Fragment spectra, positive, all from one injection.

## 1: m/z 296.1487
156.1388/999 C9H18NO+
208.0973/307 C11H14NO3+ loss of C4H8O2
201.1025/220
250.1527/202
278.2194/153
269.2229/149
180.1020/127 C10H14NO2+
268.1542/119
255.0662/114
278.1426/114
250.1817/101
86.0972/98 C5H12N+
273.0789/98
268.0988/84
135.0921/79
178.1230/75 C11H16NO+
69.0702/74 C5H9+
95.0129/74 C5H3O2+
C15H22NO5+; most likely C15H21NO5 as [M+H]+. No structure assigned. Confidence 0.71. Retention time: 11.7 min.
Structure candidates for C15H21NO5 [M+H]+, most likely first: N-[3-acetyl-4-(2,3-dihydroxypropoxy)phenyl]butanamide, CCCC(=O)Nc1ccc(OCC(O)CO)c(C(C)=O)c1: 0.14; something else: 0.86

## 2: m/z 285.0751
147.0446/999 C9H7O2+
285.0783/174 C16H13O5+ (precursor)
253.0868/130
57.0707/122
95.0861/107
71.0864/98
120.0811/97
81.0704/80
144.1027/67
121.0848/67
167.0902/66
267.1125/63
69.0708/62
55.0551/62 C4H7+
57.0342/61 C3H5O+
85.1019/57
267.0652/57
225.0911/55
Tentative composition C16H13O5+. Possibly formed in the source. Confidence 0.89. Retention time: 11.7 min.

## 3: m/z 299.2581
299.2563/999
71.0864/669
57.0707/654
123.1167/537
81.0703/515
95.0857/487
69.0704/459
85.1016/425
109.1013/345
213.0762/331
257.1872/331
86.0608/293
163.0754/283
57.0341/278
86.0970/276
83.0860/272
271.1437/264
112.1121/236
By mass alone: 109.1013 C8H13+, 95.0857 C7H11+, 86.0970 C5H12N+, 86.0608 C4H8NO+, 85.1016 C6H13+, 83.0860 C6H11+, 81.0703 C6H9+, 69.0704 C5H9+, 57.0341 C3H5O+. Retention time: 11.7 min.

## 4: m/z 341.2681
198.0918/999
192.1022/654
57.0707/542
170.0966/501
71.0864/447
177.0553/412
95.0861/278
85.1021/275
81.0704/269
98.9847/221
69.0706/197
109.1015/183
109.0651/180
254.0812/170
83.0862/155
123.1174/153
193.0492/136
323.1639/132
By mass alone: 123.1174 C9H15+, 109.1015 C8H13+, 109.0651 C7H9O+, 95.0861 C7H11+, 83.0862 C6H11+, 81.0704 C6H9+, 69.0706 C5H9+. Retention time: 11.7 min.

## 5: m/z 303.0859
221.0452/999 C11H9O5+ loss of C5H6O
109.0290/282 C6H5O2+
303.0865/213 C16H15O6+ (precursor)
203.0342/185 C11H7O4+
275.1764/121
177.0548/102 C10H9O3+
180.1027/98
95.0859/50
243.1490/49
222.0480/44
81.0704/41 C6H9+
285.2192/35
109.1012/33
95.0496/33
149.0954/32
123.1169/30
81.0339/29
275.1472/28
C16H15O6+; most likely C16H14O6 as [M+H]+. No structure assigned. Confidence 0.76. Retention time: 11.7 min.

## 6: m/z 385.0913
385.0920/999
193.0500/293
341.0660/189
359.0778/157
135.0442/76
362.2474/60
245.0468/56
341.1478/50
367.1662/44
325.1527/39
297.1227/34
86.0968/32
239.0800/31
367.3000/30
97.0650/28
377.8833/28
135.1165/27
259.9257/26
The ion at 193.0500 would be the monomer if this is a proton-bound dimer. By mass alone: 97.0650 C6H9O+, 86.0968 C5H12N+. Retention time: 11.7 min.

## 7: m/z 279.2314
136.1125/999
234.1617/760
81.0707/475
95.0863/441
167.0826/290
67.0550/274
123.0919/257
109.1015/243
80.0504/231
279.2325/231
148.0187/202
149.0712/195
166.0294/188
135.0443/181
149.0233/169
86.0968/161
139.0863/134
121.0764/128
By mass alone: 109.1015 C8H13+, 95.0863 C7H11+, 86.0968 C5H12N+, 81.0707 C6H9+, 67.0550 C5H7+. Retention time: 11.7 min.

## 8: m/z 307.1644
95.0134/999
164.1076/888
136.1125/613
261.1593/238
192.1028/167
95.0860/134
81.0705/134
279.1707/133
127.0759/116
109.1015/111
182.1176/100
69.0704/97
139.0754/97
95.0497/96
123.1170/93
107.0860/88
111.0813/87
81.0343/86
Losses from the precursor: CO to 279.1707, CH2O2 to 261.1593. Ranked ion formulas (unconfirmed): C16H23N2O4+, score 0.67. If right, neutral C16H22N2O4, [M+H]+. Assuming C16H23N2O4+: assigned ions: 279.1707 C15H23N2O3+, 192.1028 C11H14NO2+, 182.1176 C10H16NO2+, 164.1076 C10H14NO+, 139.0754 C8H11O2+, 136.1125 C9H14N+, 127.0759 C7H11O2+, 123.1170 C9H15+, 111.0813 C7H11O+, 109.1015 C8H13+, 107.0860 C8H11+, 95.0860 C7H11+, 95.0497 C6H7O+, 95.0134 C5H3O2+, 81.0705 C6H9+, 81.0343 C5H5O+, 69.0704 C5H9+. Retention time: 11.7 min.

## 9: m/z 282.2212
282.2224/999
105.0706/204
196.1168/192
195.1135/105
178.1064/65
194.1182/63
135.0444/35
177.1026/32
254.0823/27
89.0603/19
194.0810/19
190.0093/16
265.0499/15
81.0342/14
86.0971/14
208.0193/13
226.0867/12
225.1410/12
By mass alone: 105.0706 C8H9+, 86.0971 C5H12N+, 81.0342 C5H5O+. Retention time: 11.7 min.

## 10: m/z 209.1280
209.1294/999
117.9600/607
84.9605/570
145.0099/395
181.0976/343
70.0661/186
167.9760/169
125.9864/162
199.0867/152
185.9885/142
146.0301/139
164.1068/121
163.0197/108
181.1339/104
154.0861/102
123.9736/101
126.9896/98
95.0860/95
Tentative composition C11H17N2O2+. Retention time: 11.7 min.

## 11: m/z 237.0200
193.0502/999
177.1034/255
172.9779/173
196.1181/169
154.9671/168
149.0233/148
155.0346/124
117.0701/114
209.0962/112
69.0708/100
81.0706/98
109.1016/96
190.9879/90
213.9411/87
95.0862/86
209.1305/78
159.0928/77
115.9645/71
By mass alone: 117.0701 C9H9+. Retention time: 11.7 min.

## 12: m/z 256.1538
210.1495/999 C12H20NO2+ loss of CH2O2
154.0869/265 C8H12NO2+
81.0342/250 C5H5O+
200.1081/208
178.1065/187
228.1024/184
188.1074/167 C12H14NO+ loss of CH8O3
229.0863/147
184.0971/142 C9H14NO3+ loss of C4H8O
197.0595/124
238.1270/114
154.1595/114 C10H20N+
196.1160/108
210.0914/105
233.0973/95
239.0280/81
142.0507/80 C6H8NO3+
233.0232/77
Tentative composition C13H22NO4+. Likely class: Carboxylic acids and derivatives. Confidence 0.90. Retention time: 11.7 min.

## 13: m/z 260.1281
260.1288/999 C15H18NO3+ (precursor)
109.0291/886 C6H5O2+
136.0759/586 C8H10NO+
214.1248/389
162.0919/379 C10H12NO+ loss of C5H6O2
195.9577/322
172.9429/291
120.0811/284 C8H10N+
154.9309/256
136.9220/207
148.0188/190
214.0864/165 C13H12NO2+ loss of C2H6O
86.0971/157 C5H12N+
138.0919/127 C8H12NO+
81.0342/121 C5H5O+
177.9483/120
236.9489/119
70.0658/118 C4H8N+
Tentative composition C15H18NO3+. Possibly formed in the source. Confidence 0.57. Retention time: 11.7 min.

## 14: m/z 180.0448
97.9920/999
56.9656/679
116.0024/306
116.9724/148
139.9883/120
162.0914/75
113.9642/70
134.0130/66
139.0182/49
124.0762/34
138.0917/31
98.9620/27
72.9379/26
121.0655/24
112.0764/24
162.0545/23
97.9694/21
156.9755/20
Reads as calcium adduct ion (CaC6H10N3O+). Confidence 0.94. Retention time: 11.7 min.

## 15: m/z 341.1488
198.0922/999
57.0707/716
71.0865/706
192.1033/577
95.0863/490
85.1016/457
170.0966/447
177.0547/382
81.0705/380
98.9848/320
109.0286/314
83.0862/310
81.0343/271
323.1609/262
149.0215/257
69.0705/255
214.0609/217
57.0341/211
By mass alone: 170.0966 C12H12N+, 109.0286 C6H5O2+, 95.0863 C7H11+, 85.1016 C6H13+, 83.0862 C6H11+, 81.0705 C6H9+, 81.0343 C5H5O+, 69.0705 C5H9+, 57.0341 C3H5O+. Retention time: 11.7 min.

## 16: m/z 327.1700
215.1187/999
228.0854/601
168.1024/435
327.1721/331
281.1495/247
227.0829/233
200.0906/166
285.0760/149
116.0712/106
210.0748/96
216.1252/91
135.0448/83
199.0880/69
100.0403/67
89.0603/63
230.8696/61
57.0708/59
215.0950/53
By mass alone: 116.0712 C5H10NO2+, 100.0403 C4H6NO2+, 89.0603 C4H9O2+. Retention time: 11.7 min.

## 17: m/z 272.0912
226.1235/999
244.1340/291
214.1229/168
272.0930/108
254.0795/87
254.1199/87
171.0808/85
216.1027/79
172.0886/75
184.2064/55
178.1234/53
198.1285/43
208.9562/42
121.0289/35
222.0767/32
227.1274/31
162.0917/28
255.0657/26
Reads as calcium adduct ion (CaC9H18N3O4+). Confidence 0.52. Retention time: 11.7 min.

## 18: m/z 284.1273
120.0814/999 C8H10N+
147.0444/582 C9H7O2+
166.0866/566 C9H12NO2+
190.0102/509
137.0602/434 C8H9O2+
91.0550/301 C7H7+
208.0214/273
266.0830/228
221.0290/184
243.0808/165
88.0763/155 C4H10NO+
230.0343/139
90.0553/110 C3H8NO2+
199.0147/98
256.1691/95
253.0869/84 C16H13O3+ loss of CH5N
167.9970/79
238.0868/79 C15H12NO2+ loss of C2H6O
C17H18NO3+; most likely C17H17NO3 as [M+H]+. No structure assigned. Confidence 0.84. Retention time: 11.7 min.

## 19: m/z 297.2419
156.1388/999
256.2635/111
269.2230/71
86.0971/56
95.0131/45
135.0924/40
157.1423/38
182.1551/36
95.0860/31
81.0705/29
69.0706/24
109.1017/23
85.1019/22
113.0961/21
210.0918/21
Tentative composition C18H33O3+. Much of the strong signal is not assigned to this ion. Retention time: 11.7 min.

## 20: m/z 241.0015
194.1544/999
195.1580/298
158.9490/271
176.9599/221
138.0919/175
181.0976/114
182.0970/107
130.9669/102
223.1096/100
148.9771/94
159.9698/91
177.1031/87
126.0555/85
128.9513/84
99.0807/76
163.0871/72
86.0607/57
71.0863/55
Unassigned. Retention time: 11.7 min.

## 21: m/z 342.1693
192.1024/999 C11H14NO2+
177.0550/643 C10H9O3+
342.1716/550 C20H24NO4+ (precursor)
57.0706/246 C4H9+
254.0810/179
71.0861/148 C5H11+
296.1302/140 C18H18NO3+ loss of C2H6O
95.0863/110 C7H11+
324.1248/108
81.0705/107 C6H9+
85.1016/95 C6H13+
232.0965/94
86.0970/89 C5H12N+
199.0962/76
69.0703/71 C5H9+
57.0340/66 C3H5O+
282.1124/65
255.0900/62
Tentative composition C20H24NO4+. Confidence 0.63. Retention time: 11.7 min.

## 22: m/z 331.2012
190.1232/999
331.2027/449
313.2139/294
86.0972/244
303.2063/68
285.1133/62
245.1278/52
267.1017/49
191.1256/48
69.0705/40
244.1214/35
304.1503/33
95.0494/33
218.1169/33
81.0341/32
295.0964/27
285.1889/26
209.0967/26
Ranked ion formulas (unconfirmed): C19H27N2O3+, score 0.52. If right, neutral C19H26N2O3, [M+H]+. Assuming C19H27N2O3+: assigned ions: 190.1232 C12H16NO+, 86.0972 C5H12N+, 69.0705 C5H9+. Retention time: 11.7 min.

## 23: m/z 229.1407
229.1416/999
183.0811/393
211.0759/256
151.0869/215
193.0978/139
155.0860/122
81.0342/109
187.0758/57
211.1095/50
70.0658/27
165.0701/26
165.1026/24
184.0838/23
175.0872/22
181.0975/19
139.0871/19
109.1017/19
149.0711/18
Not annotated. Retention time: 11.7 min.

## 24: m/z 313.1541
120.0813/999 C8H10N+
57.0707/275 C4H9+
166.0867/225 C9H12NO2+
71.0864/225 C5H11+
313.1555/160 C18H21N2O3+ (precursor)
95.0863/140 C7H11+
85.1019/136 C6H13+
170.0969/131 C12H12N+
181.1342/98 C10H17N2O+
69.0707/94 C5H9+
268.1334/93 C17H18NO2+ loss of CH3NO
83.0862/89 C6H11+
57.0344/89 C3H5O+
197.0606/88 C13H9O2+
81.0707/84 C6H9+
109.1021/79 C8H13+
169.0649/56 C12H9O+
121.0654/50 C8H9O+
[M+H]+ of C18H20N2O3; probably Phe-Phe, NC(Cc1ccccc1)C(=O)NC(Cc1ccccc1)C(=O)O or a near isomer. Likely class: Carboxylic acids and derivatives. Confidence 0.86. Retention time: 11.7 min.
Structure candidates for C18H20N2O3 [M+H]+, most likely first: Phe-Phe, NC(Cc1ccccc1)C(=O)NC(Cc1ccccc1)C(=O)O: 0.86; something else: 0.14

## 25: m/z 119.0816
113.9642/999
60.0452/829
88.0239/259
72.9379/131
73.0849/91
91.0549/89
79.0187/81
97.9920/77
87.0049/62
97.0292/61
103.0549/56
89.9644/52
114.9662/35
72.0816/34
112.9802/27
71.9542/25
Tentative composition C4H11N2O2+. Another ion of the same compound would help confirm this. Much of the strong signal is not assigned to this ion. Retention time: 11.7 min.

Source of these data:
Source given for the study: cereal vinegar sediment (food)
Mass spectrometer: Q Exactive HF-X
Method: positive mode, HSS T3, Q Exactive HF-X
Extract: 80% methanol
Material: cereal vinegar sediment
Data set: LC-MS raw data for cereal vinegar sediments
Keywords: cereal vinegar sediment, LC-MS
